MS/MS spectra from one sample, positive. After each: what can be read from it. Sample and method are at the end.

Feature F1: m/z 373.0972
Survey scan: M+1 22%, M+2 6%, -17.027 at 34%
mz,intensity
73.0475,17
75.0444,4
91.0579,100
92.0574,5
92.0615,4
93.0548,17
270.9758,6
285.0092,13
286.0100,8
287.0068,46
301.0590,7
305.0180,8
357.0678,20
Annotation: Likely siloxane background ion. This scan alone may not settle the call. (p = 0.93). RT = 146 s

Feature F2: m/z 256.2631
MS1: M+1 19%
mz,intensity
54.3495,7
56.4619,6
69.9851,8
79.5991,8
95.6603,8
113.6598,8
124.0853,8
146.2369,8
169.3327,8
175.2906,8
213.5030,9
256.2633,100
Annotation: Best ion formula, uncertain: C16H34NO+. This scan alone may not settle the call. RT = 149 s

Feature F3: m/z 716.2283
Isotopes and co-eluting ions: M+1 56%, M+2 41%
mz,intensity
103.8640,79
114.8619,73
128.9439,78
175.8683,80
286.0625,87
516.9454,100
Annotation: Likely siloxane background ion. This scan alone may not settle the call. (p = 0.93). RT = 152 s

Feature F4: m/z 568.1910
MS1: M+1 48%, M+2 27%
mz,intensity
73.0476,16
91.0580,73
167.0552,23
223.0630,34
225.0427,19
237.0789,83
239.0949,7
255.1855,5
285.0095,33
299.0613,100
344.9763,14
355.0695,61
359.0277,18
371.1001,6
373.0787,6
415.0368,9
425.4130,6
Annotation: Likely siloxane background ion. (p = 0.95). RT = 146 s

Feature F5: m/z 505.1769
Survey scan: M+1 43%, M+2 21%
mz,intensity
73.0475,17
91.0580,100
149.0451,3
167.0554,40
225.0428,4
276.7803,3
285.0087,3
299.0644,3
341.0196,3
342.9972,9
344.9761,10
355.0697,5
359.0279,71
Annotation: Likely siloxane background ion. (p = 0.95). RT = 145 s

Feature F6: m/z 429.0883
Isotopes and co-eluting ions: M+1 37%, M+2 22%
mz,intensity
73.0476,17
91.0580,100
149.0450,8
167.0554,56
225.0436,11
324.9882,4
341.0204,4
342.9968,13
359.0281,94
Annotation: Likely siloxane background ion. (p = 0.95). RT = 144 s

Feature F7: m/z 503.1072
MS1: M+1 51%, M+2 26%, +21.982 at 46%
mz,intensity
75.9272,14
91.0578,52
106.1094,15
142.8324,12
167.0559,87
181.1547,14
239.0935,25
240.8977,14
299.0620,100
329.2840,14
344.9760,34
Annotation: Likely siloxane background ion. (p = 0.95). RT = 152 s

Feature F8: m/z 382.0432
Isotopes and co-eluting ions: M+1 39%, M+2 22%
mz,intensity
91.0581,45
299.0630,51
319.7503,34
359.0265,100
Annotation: Likely siloxane background ion. (p = 0.95). RT = 143 s

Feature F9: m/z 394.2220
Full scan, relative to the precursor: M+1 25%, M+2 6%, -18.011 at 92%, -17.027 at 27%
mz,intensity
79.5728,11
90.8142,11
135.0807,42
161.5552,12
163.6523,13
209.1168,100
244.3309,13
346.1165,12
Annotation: Likely Bisphenol A bis(2,3-dihydroxypropyl) ether, CC(C)(c1ccc(OCC(O)CO)cc1)c1ccc(OCC(O)CO)cc1 or a close isomer (C21H28O6, [M+NH4]+). Class: Benzene and substituted derivatives. (p = 0.72). RT = 147 s.
Chance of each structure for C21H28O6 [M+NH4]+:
  Bisphenol A bis(2,3-dihydroxypropyl) ether, CC(C)(c1ccc(OCC(O)CO)cc1)c1ccc(OCC(O)CO)cc1: 29%
  not listed: 71%
Assigned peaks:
  m/z 209.1168 C12H17O3+
  m/z 135.0807 C9H11O+

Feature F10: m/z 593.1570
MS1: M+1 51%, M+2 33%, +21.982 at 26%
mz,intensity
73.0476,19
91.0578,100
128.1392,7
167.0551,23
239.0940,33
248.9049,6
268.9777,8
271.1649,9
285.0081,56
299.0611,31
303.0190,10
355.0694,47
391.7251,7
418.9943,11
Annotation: Likely siloxane background ion. (p = 0.95). RT = 148 s

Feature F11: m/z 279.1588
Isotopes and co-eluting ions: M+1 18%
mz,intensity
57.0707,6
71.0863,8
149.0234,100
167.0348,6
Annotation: [M+H]+ of C16H22O4; best candidate, uncertain: MEHP, CCCCC(CC)COC(=O)c1ccccc1C(=O)O. Class: Benzene and substituted derivatives. (p = 0.55). RT = 152 s.
Chance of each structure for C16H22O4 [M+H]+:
  MEHP, CCCCC(CC)COC(=O)c1ccccc1C(=O)O: 55%
  Dibutyl phthalate, CCCCOC(=O)c1ccccc1C(=O)OCCCC: 8%
  Octyl hydrogen phthalate, CCCCCCCCOC(=O)c1ccccc1C(=O)O: 6%
  Diisobutyl phthalate, CC(C)COC(=O)c1ccccc1C(=O)OCC(C)C: 4%
  not listed: 27%
Assigned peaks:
  m/z 167.0348 C8H7O4+
  m/z 149.0234 C8H5O3+
  m/z 71.0863 C5H11+
  m/z 57.0707 C4H9+

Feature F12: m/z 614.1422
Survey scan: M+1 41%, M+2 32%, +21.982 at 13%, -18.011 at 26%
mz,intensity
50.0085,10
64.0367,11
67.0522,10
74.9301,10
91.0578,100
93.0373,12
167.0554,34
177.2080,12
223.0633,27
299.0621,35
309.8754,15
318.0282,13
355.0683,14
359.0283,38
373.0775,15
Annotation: Likely siloxane background ion. (p = 0.95). RT = 147 s

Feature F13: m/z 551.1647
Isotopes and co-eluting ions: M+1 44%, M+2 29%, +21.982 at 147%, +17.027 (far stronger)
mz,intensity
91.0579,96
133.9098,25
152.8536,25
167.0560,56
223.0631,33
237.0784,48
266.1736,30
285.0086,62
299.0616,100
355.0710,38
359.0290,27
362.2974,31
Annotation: Likely siloxane background ion. (p = 0.95). RT = 151 s

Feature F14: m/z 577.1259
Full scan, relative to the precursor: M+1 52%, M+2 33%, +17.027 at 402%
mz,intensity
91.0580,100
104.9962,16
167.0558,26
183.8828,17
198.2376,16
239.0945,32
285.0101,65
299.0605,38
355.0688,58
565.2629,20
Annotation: Likely siloxane background ion. (p = 0.95). RT = 144 s

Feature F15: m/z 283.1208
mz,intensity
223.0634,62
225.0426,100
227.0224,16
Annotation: Likely siloxane background ion. (p = 0.95). RT = 147 s

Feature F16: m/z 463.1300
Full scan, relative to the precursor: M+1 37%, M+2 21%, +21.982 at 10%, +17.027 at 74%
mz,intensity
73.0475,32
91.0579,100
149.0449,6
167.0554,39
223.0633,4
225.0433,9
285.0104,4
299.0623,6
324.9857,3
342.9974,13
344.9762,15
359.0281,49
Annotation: Best ion formula, uncertain: C23H22F3N2O3S+. Class: Organooxygen compounds. (p = 0.90). RT = 144 s.
Assigned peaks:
  m/z 91.0579 C4H11S+

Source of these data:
Sample origin: Homo sapiens
Acquired on: Thermo Scientific Q Exactive Orbitrap
Time: 1 month after transplantation
Method: lipidomics positive mode
Material: cerebrospinal fluid
Clinical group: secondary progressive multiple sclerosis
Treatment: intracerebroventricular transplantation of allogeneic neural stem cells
This injection: time group: FU1
Dataset: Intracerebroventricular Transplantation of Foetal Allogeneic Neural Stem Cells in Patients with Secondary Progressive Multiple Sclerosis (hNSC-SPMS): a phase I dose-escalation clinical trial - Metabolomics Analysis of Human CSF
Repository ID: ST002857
